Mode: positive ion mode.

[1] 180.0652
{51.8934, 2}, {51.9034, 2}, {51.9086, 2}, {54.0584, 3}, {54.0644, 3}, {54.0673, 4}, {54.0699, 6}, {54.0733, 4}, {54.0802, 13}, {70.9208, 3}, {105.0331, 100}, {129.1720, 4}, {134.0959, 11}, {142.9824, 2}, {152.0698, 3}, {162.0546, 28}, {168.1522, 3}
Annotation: Likely formula C9H9NO3 ([M+H]+, ion C9H10NO3+). A better scan would help confirm this. Estimated probability 0.78. Observed at 406 s.
Ranked candidates for C9H9NO3 [M+H]+: Hippuric acid, O=C(O)CNC(=O)c1ccccc1 35%; not listed 65%
Peaks: 162.0546 = C9H8NO2+ loss of H2O; 105.0331 = C7H5O+ loss of C2H5NO2

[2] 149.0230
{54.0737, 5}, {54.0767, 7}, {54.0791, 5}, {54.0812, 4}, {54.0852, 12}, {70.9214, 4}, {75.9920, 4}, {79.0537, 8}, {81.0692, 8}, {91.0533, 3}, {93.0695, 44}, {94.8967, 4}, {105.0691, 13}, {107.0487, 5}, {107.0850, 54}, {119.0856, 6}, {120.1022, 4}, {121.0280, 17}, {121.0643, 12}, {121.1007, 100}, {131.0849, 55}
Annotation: Ion formula probably C8H5O3+. A better scan would help confirm this. Some main peaks are unassigned, so the spectrum may be mixed. Observed at 407 s.

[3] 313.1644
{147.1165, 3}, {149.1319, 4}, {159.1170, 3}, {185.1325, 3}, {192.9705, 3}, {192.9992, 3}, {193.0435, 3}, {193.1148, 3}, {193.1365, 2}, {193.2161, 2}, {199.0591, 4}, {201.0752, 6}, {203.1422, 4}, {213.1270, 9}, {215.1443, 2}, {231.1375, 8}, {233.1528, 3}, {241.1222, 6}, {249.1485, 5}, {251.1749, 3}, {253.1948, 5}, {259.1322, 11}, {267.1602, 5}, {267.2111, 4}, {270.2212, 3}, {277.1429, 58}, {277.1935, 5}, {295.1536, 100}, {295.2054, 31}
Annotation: Likely formula C16H24O6 ([M+H]+, ion C16H25O6+). Estimated probability 0.87. Observed at 408 s.
Peaks: 295.1536 = C16H23O5+ loss of H2O; 277.1429 = C16H21O4+ loss of 2 H2O; 259.1322 = C16H19O3+ loss of 3 H2O; 249.1485 = C15H21O3+ loss of CH2O2 + H2O; 241.1222 = C16H17O2+ loss of H8O4; 231.1375 = C15H19O2+ loss of CH6O4; 213.1270 = C15H17O+; 201.0752 = C9H13O5+; 149.1319 = C11H17+

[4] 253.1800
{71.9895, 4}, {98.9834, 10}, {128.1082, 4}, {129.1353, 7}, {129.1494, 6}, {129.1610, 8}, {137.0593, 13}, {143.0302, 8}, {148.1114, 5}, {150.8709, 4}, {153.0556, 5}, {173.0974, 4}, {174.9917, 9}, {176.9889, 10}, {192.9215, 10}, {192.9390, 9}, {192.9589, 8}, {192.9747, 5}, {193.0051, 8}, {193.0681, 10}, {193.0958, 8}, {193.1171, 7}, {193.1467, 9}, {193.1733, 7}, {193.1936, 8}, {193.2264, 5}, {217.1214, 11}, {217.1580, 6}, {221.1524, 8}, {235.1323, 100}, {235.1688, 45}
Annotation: Ion formula probably C15H25O3+. Some main peaks are unassigned, so the spectrum may be mixed. Observed at 413 s.

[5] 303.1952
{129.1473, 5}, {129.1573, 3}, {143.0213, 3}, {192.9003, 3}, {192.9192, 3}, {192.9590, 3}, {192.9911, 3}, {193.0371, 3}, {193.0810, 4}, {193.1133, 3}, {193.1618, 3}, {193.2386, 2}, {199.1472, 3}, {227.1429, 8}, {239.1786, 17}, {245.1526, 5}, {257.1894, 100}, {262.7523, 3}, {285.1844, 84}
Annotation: Likely formula C19H26O3 ([M+H]+, ion C19H27O3+). Estimated probability 0.88. Observed at 414 s.
Peaks: 285.1844 = C19H25O2+ loss of H2O; 257.1894 = C18H25O+ loss of CH2O2; 245.1526 = C16H21O2+ loss of C3H6O; 239.1786 = C18H23+ loss of CH2O2 + H2O; 227.1429 = C16H19O+ loss of C3H8O2

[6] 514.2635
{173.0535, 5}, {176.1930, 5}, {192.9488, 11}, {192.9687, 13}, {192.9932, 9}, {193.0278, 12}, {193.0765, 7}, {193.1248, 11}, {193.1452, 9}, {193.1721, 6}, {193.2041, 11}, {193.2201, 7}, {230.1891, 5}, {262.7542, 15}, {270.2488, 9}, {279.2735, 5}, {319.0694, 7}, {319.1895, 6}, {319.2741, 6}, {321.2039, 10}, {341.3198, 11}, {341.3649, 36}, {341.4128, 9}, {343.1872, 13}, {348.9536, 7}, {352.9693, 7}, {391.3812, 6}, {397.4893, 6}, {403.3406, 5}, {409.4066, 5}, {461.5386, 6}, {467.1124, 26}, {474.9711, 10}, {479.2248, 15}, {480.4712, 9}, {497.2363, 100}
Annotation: Precursor loses NH3 to 497.2363, H2O + NH3 to 479.2248. Observed at 415 s.

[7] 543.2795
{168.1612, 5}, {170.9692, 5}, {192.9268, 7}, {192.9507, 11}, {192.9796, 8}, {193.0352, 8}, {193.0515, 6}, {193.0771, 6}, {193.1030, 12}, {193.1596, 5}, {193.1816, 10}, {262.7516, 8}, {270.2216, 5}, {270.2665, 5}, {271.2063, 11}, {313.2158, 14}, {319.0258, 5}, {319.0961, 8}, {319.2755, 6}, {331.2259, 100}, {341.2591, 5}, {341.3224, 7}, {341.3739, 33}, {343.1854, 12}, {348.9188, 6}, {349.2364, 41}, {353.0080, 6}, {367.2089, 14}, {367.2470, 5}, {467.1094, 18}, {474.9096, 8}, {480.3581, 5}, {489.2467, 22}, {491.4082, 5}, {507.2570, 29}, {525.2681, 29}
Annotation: Likely formula C27H42O11 ([M+H]+, ion C27H43O11+). Estimated probability 0.83. Observed at 419 s.
Ranked candidates for C27H42O11 [M+H]+: Cortolone-3-glucuronide, CC12CC(OC3OC(C(=O)O)C(O)C(O)C3O)CCC1CCC1C2C(=O)CC2(C)C1CCC2(O)C(O)CO 29%; CC12CCC(OC3OC(C(=O)O)C(O)C(O)C3O)CC1CCC1C2C(=O)CC2(C)C1CCC2(O)C(O)CO 13%; not listed 58%
Peaks: 525.2681 = C27H41O10+ loss of H2O; 507.2570 = C27H39O9+ loss of 2 H2O; 489.2467 = C27H37O8+ loss of 3 H2O; 367.2470 = C21H35O5+; 349.2364 = C21H33O4+; 331.2259 = C21H31O3+; 313.2158 = C21H29O2+

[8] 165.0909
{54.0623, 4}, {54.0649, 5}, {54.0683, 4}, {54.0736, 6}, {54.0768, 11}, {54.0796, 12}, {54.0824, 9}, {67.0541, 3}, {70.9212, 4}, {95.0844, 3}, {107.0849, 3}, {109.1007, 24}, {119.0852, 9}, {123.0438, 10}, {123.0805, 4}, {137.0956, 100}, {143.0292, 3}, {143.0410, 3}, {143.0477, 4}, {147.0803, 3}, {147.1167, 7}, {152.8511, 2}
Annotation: The ion is C10H13O2+. A better scan would help confirm this. Estimated probability 0.91. Observed at 451 s.
Peaks: 137.0956 = C9H13O+ loss of CO; 123.0438 = C7H7O2+ loss of C3H6; 119.0852 = C9H11+ loss of CH2O2; 109.1007 = C8H13+ loss of C2O2

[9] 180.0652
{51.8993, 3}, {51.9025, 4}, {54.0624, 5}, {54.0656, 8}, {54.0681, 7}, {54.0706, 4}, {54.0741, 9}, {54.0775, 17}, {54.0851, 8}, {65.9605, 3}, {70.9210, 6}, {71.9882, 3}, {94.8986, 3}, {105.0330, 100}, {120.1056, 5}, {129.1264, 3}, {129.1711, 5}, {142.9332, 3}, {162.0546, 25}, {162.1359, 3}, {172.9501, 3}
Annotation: [M+H]+ of C9H9NO3; a weak lead is Hippuric acid, O=C(O)CNC(=O)c1ccccc1 or something close to it. Likely class: Benzene and substituted derivatives. Estimated probability 0.67. Observed at 455 s.
Ranked candidates for C9H9NO3 [M+H]+: Hippuric acid, O=C(O)CNC(=O)c1ccccc1 41%; not listed 59%
Peaks: 162.0546 = C9H8NO2+ loss of H2O; 105.0330 = C7H5O+ loss of C2H5NO2

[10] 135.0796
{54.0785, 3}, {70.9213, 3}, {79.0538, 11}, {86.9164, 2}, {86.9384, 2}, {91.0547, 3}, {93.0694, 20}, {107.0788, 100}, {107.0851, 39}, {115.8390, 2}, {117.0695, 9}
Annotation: Likely formula C9H10O ([M+H]+, ion C9H11O+). Some main peaks are unassigned, so the spectrum may be mixed. Observed at 466 s.

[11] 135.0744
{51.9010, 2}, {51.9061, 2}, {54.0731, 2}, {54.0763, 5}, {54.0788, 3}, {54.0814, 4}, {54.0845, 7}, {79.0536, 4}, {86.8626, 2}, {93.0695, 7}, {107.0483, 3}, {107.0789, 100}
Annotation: Precursor loses CO to 107.0789. Observed at 468 s.

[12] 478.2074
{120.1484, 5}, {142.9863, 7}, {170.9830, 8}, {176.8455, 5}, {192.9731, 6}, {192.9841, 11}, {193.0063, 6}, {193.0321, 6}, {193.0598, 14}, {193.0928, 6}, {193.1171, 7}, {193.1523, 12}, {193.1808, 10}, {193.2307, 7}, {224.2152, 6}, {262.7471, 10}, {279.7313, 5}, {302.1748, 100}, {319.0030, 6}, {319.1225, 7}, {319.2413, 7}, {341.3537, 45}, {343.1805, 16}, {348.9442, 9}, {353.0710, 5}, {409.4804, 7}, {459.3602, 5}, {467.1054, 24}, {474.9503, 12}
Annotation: Ion formula probably C24H32NO9+. A better scan would help confirm this. Observed at 472 s.

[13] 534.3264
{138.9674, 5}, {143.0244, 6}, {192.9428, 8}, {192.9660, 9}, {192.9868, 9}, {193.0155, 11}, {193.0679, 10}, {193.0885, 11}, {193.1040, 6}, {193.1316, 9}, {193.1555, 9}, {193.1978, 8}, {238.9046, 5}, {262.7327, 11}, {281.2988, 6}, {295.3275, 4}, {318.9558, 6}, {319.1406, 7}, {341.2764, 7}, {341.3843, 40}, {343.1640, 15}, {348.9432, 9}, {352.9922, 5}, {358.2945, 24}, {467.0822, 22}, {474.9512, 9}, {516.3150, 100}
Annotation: Ion formula probably C26H48NO10+. A better scan would help confirm this. Estimated probability 0.71. Observed at 479 s.
Peaks: 516.3150 = C26H46NO9+ loss of H2O; 358.2945 = C20H40NO4+; 193.0885 = C14H11N+•

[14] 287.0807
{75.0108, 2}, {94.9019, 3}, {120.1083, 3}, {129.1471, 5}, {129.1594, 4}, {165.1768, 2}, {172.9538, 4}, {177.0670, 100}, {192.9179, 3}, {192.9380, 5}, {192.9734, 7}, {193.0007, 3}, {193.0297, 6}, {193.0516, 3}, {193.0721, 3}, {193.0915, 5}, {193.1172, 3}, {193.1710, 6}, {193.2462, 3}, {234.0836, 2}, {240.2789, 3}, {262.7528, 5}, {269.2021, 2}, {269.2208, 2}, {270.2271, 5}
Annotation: Ion formula probably C9H21O6P2+. A better scan would help confirm this. Estimated probability 0.70. Observed at 493 s.
Ranked candidates for C9H20O6P2 [M+H]+: CCC1(COP(C)(=O)OC)COP(C)(=O)OC1 25%; not listed 75%
Peaks: 177.0670 = C7H14O3P+

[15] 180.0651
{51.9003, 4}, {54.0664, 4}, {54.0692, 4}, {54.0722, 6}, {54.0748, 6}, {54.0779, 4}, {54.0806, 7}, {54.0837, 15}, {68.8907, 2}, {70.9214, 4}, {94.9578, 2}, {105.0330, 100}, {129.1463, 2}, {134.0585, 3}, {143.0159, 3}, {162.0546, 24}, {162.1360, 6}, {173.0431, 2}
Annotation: Likely Hippuric acid, O=C(O)CNC(=O)c1ccccc1 (C9H9NO3, [M+H]+). Likely class: Benzene and substituted derivatives. A better scan would help confirm this. Estimated probability 0.74. Observed at 502 s.
Ranked candidates for C9H9NO3 [M+H]+: Hippuric acid, O=C(O)CNC(=O)c1ccccc1 74%; not listed 26%
Peaks: 162.0546 = C9H8NO2+ loss of H2O; 105.0330 = C7H5O+ benzoyl

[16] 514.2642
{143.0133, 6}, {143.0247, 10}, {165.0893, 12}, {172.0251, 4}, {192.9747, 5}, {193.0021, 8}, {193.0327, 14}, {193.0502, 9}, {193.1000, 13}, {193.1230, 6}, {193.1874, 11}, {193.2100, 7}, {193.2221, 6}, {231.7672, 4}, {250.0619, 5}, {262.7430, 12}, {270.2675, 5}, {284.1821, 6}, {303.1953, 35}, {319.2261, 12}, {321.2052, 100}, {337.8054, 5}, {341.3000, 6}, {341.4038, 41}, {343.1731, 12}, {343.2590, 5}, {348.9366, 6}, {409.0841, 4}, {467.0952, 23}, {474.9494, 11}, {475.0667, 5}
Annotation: Likely formula C25H36O10 ([M+NH4]+, ion C25H40NO10+). Estimated probability 0.80. Observed at 504 s.
Peaks: 343.1731 = C17H27O7+; 321.2052 = C19H29O4+; 319.2261 = C20H31O3+; 303.1953 = C19H27O3+; 193.1000 = C15H13+

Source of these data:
Organism or sample type: Homo sapiens
Mass spectrometer: LTQ Orbitrap
Study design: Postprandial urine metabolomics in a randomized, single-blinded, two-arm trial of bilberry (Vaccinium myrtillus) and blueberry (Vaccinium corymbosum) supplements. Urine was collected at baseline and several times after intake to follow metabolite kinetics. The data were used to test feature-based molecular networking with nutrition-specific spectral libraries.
This injection: time: 24 h; method: positive ionization, DDA, LTQ Orbitrap; material: urine; treatment: bilberry (Vaccinium myrtillus) supplement
Study: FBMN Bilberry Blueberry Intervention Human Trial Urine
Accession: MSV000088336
